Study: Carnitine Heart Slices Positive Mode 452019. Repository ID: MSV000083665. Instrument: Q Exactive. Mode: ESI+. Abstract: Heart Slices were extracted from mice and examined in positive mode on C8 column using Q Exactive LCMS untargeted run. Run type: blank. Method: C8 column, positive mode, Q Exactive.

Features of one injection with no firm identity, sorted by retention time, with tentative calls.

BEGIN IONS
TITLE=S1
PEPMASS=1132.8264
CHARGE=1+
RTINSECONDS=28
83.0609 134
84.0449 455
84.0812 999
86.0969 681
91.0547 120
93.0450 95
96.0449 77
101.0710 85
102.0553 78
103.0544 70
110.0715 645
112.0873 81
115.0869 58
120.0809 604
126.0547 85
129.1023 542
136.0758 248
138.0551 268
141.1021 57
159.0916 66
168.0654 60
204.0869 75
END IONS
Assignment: By mass alone: 159.0916 C10H11N2+, 141.1021 C7H13N2O+, 138.0551 C7H8NO2+, 136.0758 C8H10NO+, 129.1023 C6H13N2O+, 120.0809 C8H10N+, 115.0869 C5H11N2O+, 112.0873 C5H10N3+, 110.0715 C5H8N3+, 103.0544 C8H7+, 102.0553 C4H8NO2+, 101.0710 C4H9N2O+, 96.0449 C5H6NO+, 93.0450 C5H5N2+, 91.0547 C7H7+, 86.0969 C5H12N+, 84.0812 C5H10N+, 84.0449 C4H6NO+, 83.0609 C4H7N2+. Formula: undetermined. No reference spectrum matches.

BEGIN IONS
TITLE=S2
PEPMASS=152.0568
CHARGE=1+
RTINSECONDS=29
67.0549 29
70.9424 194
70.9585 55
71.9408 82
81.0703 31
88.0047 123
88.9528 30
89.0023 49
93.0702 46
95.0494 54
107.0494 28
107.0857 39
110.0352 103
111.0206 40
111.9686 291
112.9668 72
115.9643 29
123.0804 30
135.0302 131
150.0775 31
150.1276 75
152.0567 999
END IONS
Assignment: Tentative composition C5H6N5O+.

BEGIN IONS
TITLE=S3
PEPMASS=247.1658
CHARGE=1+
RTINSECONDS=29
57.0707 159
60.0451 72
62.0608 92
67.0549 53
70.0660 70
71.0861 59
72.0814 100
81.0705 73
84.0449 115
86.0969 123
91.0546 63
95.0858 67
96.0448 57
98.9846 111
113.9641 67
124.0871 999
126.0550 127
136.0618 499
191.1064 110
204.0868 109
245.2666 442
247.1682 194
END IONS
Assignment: Tentative composition C12H19N6+. This scan alone may not settle the call. Confidence 0.82.
Annotated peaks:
  m/z 247.1682 C12H19N6+ precursor
  m/z 136.0618 C5H6N5+
  m/z 124.0871 C6H10N3+
  m/z 95.0858 C7H11+
  m/z 91.0546 C7H7+
  m/z 86.0969 C5H12N+
  m/z 81.0705 C6H9+
  m/z 72.0814 C4H10N+
  m/z 71.0861 C5H11+
  m/z 70.0660 C4H8N+
  m/z 67.0549 C5H7+
  m/z 57.0707 C4H9+

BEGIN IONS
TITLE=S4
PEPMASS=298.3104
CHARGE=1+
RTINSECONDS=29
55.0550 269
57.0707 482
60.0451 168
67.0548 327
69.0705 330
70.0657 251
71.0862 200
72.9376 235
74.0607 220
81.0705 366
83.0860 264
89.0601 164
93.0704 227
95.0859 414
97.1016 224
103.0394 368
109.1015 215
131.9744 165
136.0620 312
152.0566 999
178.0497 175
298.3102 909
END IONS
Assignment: By mass alone: 97.1016 C7H13+, 95.0859 C7H11+, 93.0704 C7H9+, 89.0601 C4H9O2+, 83.0860 C6H11+, 81.0705 C6H9+, 74.0607 C3H8NO+, 71.0862 C5H11+, 70.0657 C4H8N+, 69.0705 C5H9+, 67.0548 C5H7+. Formula: undetermined. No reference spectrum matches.

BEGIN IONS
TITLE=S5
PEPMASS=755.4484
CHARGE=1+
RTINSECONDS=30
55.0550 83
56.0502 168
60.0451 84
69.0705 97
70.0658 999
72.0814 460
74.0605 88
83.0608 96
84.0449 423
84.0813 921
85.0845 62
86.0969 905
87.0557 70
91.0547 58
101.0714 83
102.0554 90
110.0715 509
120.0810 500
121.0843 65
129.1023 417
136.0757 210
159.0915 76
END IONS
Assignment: By mass alone: 159.0915 C10H11N2+, 136.0757 C8H10NO+, 129.1023 C6H13N2O+, 120.0810 C8H10N+, 110.0715 C5H8N3+, 102.0554 C4H8NO2+, 101.0714 C4H9N2O+, 91.0547 C7H7+, 87.0557 C3H7N2O+, 86.0969 C5H12N+, 84.0813 C5H10N+, 84.0449 C4H6NO+, 83.0608 C4H7N2+, 74.0605 C3H8NO+, 72.0814 C4H10N+, 70.0658 C4H8N+, 69.0705 C5H9+, 60.0451 C2H6NO+, 56.0502 C3H6N+. Formula: undetermined. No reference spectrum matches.

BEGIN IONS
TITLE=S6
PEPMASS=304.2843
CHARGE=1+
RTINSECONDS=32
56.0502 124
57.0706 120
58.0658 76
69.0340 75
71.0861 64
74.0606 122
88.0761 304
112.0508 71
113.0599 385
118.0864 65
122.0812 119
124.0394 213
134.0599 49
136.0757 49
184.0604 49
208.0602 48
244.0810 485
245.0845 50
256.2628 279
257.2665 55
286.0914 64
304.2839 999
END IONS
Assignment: By mass alone: 122.0812 C4H12NO3+, 118.0864 C5H12NO2+, 88.0761 C4H10NO+, 74.0606 C3H8NO+, 71.0861 C5H11+, 69.0340 C4H5O+, 58.0658 C3H8N+, 57.0706 C4H9+, 56.0502 C3H6N+. Formula: undetermined. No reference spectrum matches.

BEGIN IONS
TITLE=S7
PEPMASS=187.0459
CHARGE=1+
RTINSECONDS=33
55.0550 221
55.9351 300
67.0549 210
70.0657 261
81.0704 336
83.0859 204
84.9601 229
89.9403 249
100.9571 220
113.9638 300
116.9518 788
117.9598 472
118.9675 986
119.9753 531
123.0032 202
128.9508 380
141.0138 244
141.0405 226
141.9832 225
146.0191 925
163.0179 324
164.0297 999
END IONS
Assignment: Tentative composition C5H7N4O4+. This ion alone may not settle the call. Much of the strong signal is not assigned to this ion.

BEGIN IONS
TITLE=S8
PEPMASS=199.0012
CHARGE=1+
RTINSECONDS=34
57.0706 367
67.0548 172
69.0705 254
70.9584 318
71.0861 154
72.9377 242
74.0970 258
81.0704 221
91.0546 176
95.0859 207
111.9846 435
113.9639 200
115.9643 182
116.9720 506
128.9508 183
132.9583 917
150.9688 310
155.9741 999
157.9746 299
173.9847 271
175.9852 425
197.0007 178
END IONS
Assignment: Reads as inorganic or metal-containing ion. Confidence 0.80.

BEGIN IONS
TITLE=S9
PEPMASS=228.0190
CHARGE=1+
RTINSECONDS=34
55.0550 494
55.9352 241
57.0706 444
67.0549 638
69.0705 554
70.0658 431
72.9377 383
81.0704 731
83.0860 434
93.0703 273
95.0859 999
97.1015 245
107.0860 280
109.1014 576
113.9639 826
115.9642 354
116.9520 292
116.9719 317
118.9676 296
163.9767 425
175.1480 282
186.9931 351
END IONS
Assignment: By mass alone: 70.0658 C4H8N+, 67.0549 C5H7+. Formula: undetermined. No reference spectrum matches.

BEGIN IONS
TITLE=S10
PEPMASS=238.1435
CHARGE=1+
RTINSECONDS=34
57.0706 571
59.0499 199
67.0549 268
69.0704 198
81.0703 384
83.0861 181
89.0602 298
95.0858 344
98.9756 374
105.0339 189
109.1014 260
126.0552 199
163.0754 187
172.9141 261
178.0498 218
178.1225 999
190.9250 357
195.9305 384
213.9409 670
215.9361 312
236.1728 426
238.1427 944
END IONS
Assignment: Tentative composition C13H20NO3+. Confidence 0.85.
Annotated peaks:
  m/z 238.1427 C13H20NO3+ precursor
  m/z 178.1225 C11H16NO+ loss of C2H4O2
  m/z 163.0754 C10H11O2+ loss of C3H9NO
  m/z 109.1014 C8H13+
  m/z 105.0339 C7H5O+
  m/z 95.0858 C7H11+
  m/z 83.0861 C6H11+
  m/z 81.0703 C6H9+
  m/z 69.0704 C5H9+
  m/z 67.0549 C5H7+
  m/z 59.0499 C3H7O+
  m/z 57.0706 C4H9+

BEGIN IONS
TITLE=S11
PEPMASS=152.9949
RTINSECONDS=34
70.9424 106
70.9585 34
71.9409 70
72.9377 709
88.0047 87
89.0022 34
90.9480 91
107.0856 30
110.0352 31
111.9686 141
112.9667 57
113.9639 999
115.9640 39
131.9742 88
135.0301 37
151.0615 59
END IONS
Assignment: Reads as inorganic or metal-containing ion. Confidence 0.80.

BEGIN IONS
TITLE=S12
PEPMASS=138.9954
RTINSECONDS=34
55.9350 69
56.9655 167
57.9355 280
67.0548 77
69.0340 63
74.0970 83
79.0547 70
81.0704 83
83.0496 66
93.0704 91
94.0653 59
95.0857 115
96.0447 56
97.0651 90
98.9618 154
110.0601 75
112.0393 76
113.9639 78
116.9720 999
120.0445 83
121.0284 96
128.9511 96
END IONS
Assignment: Reads as inorganic or metal-containing ion. Confidence 0.80.

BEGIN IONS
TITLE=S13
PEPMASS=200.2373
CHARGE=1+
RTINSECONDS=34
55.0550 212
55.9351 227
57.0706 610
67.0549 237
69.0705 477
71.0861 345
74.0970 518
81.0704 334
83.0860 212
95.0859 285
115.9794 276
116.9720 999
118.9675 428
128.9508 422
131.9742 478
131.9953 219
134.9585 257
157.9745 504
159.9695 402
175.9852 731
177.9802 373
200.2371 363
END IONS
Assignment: Tentative composition C13H30N+. This spectrum alone may not be enough to confirm it. Much of the strong signal is not assigned to this ion.

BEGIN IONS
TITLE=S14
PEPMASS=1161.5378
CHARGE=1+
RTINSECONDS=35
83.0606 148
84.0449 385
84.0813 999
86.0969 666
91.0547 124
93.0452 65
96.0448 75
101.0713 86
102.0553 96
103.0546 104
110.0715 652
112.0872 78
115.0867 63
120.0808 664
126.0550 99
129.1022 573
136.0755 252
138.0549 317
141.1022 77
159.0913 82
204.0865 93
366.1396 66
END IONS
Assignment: By mass alone: 159.0913 C10H11N2+, 141.1022 C7H13N2O+, 138.0549 C7H8NO2+, 129.1022 C6H13N2O+, 126.0550 C6H8NO2+, 120.0808 C8H10N+, 115.0867 C5H11N2O+, 112.0872 C5H10N3+, 110.0715 C5H8N3+, 103.0546 C8H7+, 102.0553 C4H8NO2+, 101.0713 C4H9N2O+, 96.0448 C5H6NO+, 93.0452 C5H5N2+, 91.0547 C7H7+, 86.0969 C5H12N+, 84.0813 C5H10N+, 84.0449 C4H6NO+, 83.0606 C4H7N2+. Formula: undetermined. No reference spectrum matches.

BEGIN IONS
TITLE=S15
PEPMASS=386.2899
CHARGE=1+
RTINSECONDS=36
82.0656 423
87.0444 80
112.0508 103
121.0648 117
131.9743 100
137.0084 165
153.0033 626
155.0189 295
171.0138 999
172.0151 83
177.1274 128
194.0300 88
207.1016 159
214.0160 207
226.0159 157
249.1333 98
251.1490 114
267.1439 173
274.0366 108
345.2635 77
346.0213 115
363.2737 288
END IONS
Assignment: By mass alone: 121.0648 C8H9O+, 112.0508 C4H6N3O+, 87.0444 C4H7O2+, 82.0656 C5H8N+. Formula: undetermined. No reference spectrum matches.

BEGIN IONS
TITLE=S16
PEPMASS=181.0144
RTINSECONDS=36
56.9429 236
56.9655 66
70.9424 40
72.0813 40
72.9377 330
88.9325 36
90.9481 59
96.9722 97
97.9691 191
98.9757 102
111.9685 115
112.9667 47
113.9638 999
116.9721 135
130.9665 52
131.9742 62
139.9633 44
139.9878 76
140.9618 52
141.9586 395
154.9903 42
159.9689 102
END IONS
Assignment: Reads as inorganic or metal-containing ion. Confidence 0.80.

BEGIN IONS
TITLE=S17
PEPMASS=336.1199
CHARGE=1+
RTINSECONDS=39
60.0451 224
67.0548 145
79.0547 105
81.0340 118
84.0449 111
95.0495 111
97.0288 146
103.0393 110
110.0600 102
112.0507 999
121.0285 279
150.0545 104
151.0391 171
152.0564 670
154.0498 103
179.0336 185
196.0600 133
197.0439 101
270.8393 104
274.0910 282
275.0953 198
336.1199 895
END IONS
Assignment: By mass alone: 154.0498 C7H8NO3+, 112.0507 C4H6N3O+, 110.0600 C6H8NO+, 103.0393 C4H7O3+, 97.0288 C5H5O2+, 95.0495 C6H7O+, 84.0449 C4H6NO+, 81.0340 C5H5O+, 79.0547 C6H7+, 67.0548 C5H7+, 60.0451 C2H6NO+. Formula: undetermined. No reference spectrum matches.

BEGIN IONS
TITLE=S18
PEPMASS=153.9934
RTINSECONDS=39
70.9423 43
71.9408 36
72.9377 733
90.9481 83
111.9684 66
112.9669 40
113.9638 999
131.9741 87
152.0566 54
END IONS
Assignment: Reads as inorganic or metal-containing ion. Confidence 0.80.

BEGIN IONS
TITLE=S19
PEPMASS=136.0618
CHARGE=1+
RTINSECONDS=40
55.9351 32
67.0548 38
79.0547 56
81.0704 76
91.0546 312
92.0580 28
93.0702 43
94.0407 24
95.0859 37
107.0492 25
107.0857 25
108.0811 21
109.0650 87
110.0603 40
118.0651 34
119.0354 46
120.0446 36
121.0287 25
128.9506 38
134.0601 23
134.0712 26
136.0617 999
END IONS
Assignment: Tentative composition C5H6N5+.

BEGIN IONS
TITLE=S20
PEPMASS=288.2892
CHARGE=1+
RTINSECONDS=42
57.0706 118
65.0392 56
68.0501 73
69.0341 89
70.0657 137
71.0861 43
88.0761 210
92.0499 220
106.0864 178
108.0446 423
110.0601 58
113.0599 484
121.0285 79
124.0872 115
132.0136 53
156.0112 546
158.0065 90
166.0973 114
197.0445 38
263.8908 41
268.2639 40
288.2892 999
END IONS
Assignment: The ion is C17H38NO2+.

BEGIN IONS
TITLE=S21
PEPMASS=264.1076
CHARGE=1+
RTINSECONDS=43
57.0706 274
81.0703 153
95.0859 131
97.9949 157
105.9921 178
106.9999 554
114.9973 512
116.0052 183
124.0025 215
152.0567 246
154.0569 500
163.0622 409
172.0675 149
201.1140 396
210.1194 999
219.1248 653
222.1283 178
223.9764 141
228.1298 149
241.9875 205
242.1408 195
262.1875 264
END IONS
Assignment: By mass alone: 95.0859 C7H11+, 81.0703 C6H9+, 57.0706 C4H9+. Formula: undetermined. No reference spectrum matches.

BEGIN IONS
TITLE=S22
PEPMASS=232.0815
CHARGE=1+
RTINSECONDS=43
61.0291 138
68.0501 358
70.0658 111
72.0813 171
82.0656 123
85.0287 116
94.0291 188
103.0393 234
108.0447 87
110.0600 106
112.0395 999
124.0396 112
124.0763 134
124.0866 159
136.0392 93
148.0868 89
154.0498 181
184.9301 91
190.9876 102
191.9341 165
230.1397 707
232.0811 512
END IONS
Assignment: Ion C9H14NO6+, likely [M+H]+ of C9H13NO6; structure open. Confidence 0.87.
Annotated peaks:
  m/z 232.0811 C9H14NO6+ precursor
  m/z 154.0498 C7H8NO3+ loss of C2H6O3
  m/z 136.0392 C7H6NO2+ loss of C2H8O4
  m/z 124.0763 C7H10NO+
  m/z 124.0396 C6H6NO2+
  m/z 112.0395 C5H6NO2+
  m/z 110.0600 C6H8NO+
  m/z 108.0447 C6H6NO+
  m/z 103.0393 C4H7O3+
  m/z 94.0291 C5H4NO+
  m/z 85.0287 C4H5O2+
  m/z 82.0656 C5H8N+
  m/z 72.0813 C4H10N+
  m/z 70.0658 C4H8N+
  m/z 68.0501 C4H6N+
  m/z 61.0291 C2H5O2+
